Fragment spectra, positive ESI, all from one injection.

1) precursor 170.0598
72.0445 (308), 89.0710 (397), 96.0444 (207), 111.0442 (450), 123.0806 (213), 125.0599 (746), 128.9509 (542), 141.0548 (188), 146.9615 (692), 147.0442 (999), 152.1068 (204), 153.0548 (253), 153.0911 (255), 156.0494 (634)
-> Best ion formula, uncertain: C11H8NO+. May be an in-source fragment. Retention time: 2.5 min.

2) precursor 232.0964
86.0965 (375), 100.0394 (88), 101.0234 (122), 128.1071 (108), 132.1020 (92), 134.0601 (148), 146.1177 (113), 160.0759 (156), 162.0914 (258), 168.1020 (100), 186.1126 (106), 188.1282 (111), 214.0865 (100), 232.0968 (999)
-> Best ion formula, uncertain: C13H14NO3+. Retention time: 2.6 min.

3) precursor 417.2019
121.0285 (41, C7H5O2+), 177.1022 (27, C10H13N2O+), 178.1102 (51, C10H14N2O+•), 183.1016 (47, C10H15O3+), 197.0811 (98, C10H13O4+), 205.1337 (50, C12H17N2O+), 222.1358 (29, C12H18N2O2+•), 223.1444 (46, C12H19N2O2+ (C10H10O4 lost)), 253.0386 (183), 257.0599 (60), 271.0492 (149), 373.1758 (184, C20H25N2O5+ (C2H4O lost)), 374.1805 (27), 417.2020 (999, precursor)
-> Best ion formula, uncertain: C22H29N2O6+. Estimated probability 0.61. Retention time: 2.6 min.

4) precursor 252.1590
70.0652 (24), 86.0965 (324, C5H12N+ (C9H10O3 lost)), 98.0602 (43, C5H8NO+ (C9H14O2 lost)), 114.0915 (93, C6H12NO+ (C8H10O2 lost)), 121.0649 (234, C8H9O+ (C6H13NO2 lost)), 145.0285 (22), 177.0547 (135), 210.1105 (27), 211.1443 (631), 212.1474 (47), 220.1333 (999, C13H18NO2+ (CH4O lost)), 221.1369 (84), 234.1484 (25), 252.1606 (84, precursor)
-> Best ion formula, uncertain: C14H22NO3+. Estimated probability 0.81. Retention time: 2.6 min.

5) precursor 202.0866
69.0337 (29, C4H5O+ (C8H7NO lost)), 79.0543 (24, C6H7+ (C6H5NO2 lost)), 93.0700 (24, C7H9+ (C5H3NO2 lost)), 119.0856 (25, C9H11+ (C3HNO2 lost)), 134.0602 (25, C8H8NO+ (C4H4O lost)), 137.0963 (27), 147.0806 (23, C10H11O+ (C2HNO lost)), 158.0966 (128, C11H12N+ (CO2 lost)), 159.0908 (34), 160.0758 (32, C10H10NO+ (C2H2O lost)), 165.0912 (81), 174.0915 (322, C11H12NO+ (CO lost)), 183.1018 (62), 202.0865 (999, precursor)
-> Ion C12H12NO2+, likely [M+H]+ of C12H11NO2; structure open. Estimated probability 0.79. Retention time: 2.7 min.

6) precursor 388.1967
70.0653 (17), 85.0284 (19), 89.0598 (127, C4H9O2+), 121.1012 (23), 133.0861 (83, C6H13O3+), 138.1279 (42, C9H16N+), 149.0963 (71, C10H13O+), 165.0913 (25), 177.1124 (28), 208.1334 (767, C12H18NO2+ (C6H12O6 lost)), 209.1367 (60), 226.1440 (188, C12H20NO3+ (C6H10O5 lost)), 371.2278 (46), 388.1971 (999, precursor)
-> Ion C18H30NO8+, likely [M+H]+ of C18H29NO8; structure open. Estimated probability 0.79. Retention time: 2.7 min.

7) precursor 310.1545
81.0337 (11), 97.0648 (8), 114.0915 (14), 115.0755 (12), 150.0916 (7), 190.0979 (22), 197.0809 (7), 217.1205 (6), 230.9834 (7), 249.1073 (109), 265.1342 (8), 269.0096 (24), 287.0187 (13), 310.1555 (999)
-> By mass alone: 150.0916 C9H12NO+, 115.0755 C6H11O2+, 114.0915 C6H12NO+, 97.0648 C6H9O+, 81.0337 C5H5O+. Retention time: 2.7 min.

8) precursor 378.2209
136.0758 (54, C8H10NO+), 178.0688 (90, C10H12NS+), 183.1495 (253, C10H19N2O+ (C10H13NOS lost)), 196.0794 (388, C10H14NOS+ (C10H18N2O lost)), 204.0846 (83, C12H14NS+ (C8H18N2O2 lost)), 209.1651 (55, C12H21N2O+ (C8H11NOS lost)), 246.1187 (73, C14H18N2S+•), 265.1374 (107, C14H21N2OS+ (C6H11NO lost)), 299.1578 (208, C18H23N2S+ (C2H9NO2 lost)), 302.2222 (72, C18H28N3O+ (C2H4OS lost)), 325.1735 (175, C20H25N2S+ (2 H2O + NH3 lost)), 342.1998 (72, C20H28N3S+ (2 H2O lost)), 360.2110 (186, C20H30N3OS+ (H2O lost)), 378.2216 (999, precursor)
-> Ion C20H32N3O2S+, likely [M+H]+ of C20H31N3O2S; structure open. Estimated probability 0.76. Retention time: 2.7 min.

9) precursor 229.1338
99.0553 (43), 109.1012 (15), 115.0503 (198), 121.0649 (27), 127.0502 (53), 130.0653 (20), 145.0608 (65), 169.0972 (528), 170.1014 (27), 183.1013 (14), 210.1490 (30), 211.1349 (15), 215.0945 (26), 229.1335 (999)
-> By mass alone: 121.0649 C8H9O+, 99.0553 C4H7N2O+. Retention time: 2.9 min.

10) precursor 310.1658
96.0808 (217, C6H10N+), 97.0649 (246, C6H9O+), 114.0914 (999, C6H12NO+ (C10H12O4 lost)), 174.0550 (56), 183.1017 (53, C10H15O3+ (C6H9NO2 lost)), 198.0737 (56), 220.1333 (152, C13H18NO2+ (C3H6O3 lost)), 230.9824 (56), 247.0263 (49), 249.1072 (183), 264.1234 (51, C14H18NO4+ (C2H6O lost)), 287.0694 (71), 292.1545 (929, C16H22NO4+ (H2O lost)), 293.1580 (86)
-> Best ion formula, uncertain: C16H24NO5+. A better scan would help confirm this. Estimated probability 0.51. Retention time: 2.9 min.

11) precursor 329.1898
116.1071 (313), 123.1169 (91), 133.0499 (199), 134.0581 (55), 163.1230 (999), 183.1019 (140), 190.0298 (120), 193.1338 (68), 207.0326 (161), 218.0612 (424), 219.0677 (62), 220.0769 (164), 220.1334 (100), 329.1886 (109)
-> By mass alone: 163.1230 C10H15N2+, 123.1169 C9H15+, 116.1071 C6H14NO+. Retention time: 2.9 min.

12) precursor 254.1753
96.0808 (54, C6H10N+ (C8H14O3 lost)), 108.0808 (80, C7H10N+ (C7H14O3 lost)), 136.1122 (266, C9H14N+ (C5H10O3 lost)), 137.1203 (93), 148.1121 (75, C10H14N+ (C4H10O3 lost)), 152.0818 (51), 162.1277 (52, C11H16N+ (C3H8O3 lost)), 165.0911 (153, C10H13O2+ (C4H11NO lost)), 190.1228 (57, C12H16NO+ (C2H8O2 lost)), 192.1384 (39), 194.1291 (300), 208.1331 (999, C12H18NO2+ (C2H6O lost)), 209.1365 (77), 254.1752 (887, precursor)
-> Best ion formula, uncertain: C14H24NO3+. Estimated probability 0.86. Retention time: 2.9 min.

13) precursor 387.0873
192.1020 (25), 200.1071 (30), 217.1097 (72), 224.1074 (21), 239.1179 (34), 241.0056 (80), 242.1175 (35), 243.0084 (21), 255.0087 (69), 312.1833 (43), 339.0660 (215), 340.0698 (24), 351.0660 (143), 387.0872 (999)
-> Losses from the precursor: 2 H2O to 351.0660. Candidate ion formulas, none certain: C17H21Cl2N2O4+ (score 0.53, explains 88%). If right, neutral C17H20Cl2N2O4, [M+H]+. Under C17H21Cl2N2O4+: peaks explained: 351.0660 C17H17Cl2N2O2+, 339.0660 C16H17Cl2N2O2+, 255.0087 C11H9Cl2N2O+, 242.1175 C15H16NO2+, 239.1179 C15H15N2O+, 224.1074 C15H14NO+, 217.1097 C10H18ClN2O+, 200.1071 C13H14NO+, 192.1020 C11H14NO2+. Retention time: 3.0 min.

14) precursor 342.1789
70.0652 (37, C4H8N+), 121.0649 (41, C8H9O+), 139.0728 (134, C6H12NaO2+), 156.0808 (105, C11H10N+ (C6H15N2NaO3 lost)), 173.1075 (94, C11H13N2+ (C6H12NNaO3 lost)), 196.0736 (46, C11H11NNaO+ (C6H14N2O2 lost)), 207.1494 (50, C12H19N2O+ (C5H6NNaO2 lost)), 215.1180 (120, C13H15N2O+ (C4H10NNaO2 lost)), 229.0949 (275, C11H14N2NaO2+ (C6H11NO lost)), 255.1105 (390, C13H16N2NaO2+ (C4H9NO lost)), 256.1138 (36), 282.1731 (65), 283.1418 (74, C15H20N2NaO2+ (C2H5NO lost)), 342.1790 (999, precursor)
-> Best ion formula, uncertain: C17H25N3NaO3+. Estimated probability 0.70. Retention time: 3.0 min.

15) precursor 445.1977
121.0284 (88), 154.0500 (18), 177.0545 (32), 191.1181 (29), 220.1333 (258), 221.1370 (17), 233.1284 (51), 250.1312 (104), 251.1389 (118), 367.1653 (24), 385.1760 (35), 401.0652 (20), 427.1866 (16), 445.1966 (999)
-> Losses from the precursor: C2H4O2 to 385.1760. Candidate ion formulas, none certain: C23H29N2O7+ (score 0.63, explains 93%). If right, neutral C23H28N2O7, [M+H]+. Under C23H29N2O7+: assigned ions: 427.1866 C23H27N2O6+, 385.1760 C21H25N2O5+, 367.1653 C21H23N2O4+, 251.1389 C13H19N2O3+, 233.1284 C13H17N2O2+, 220.1333 C13H18NO2+, 191.1181 C11H15N2O+, 177.0545 C10H9O3+, 154.0500 C7H8NO3+, 121.0284 C7H5O2+. Retention time: 3.0 min.

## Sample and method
Sample origin: Alternaria
Mass spectrometer: Q Exactive
Study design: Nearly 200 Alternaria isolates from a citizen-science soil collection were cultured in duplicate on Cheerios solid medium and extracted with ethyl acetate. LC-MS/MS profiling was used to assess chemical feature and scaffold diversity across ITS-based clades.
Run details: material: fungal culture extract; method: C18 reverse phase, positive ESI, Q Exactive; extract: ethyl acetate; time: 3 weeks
Dataset: Chemical and Genetic Fungal Diversity
MassIVE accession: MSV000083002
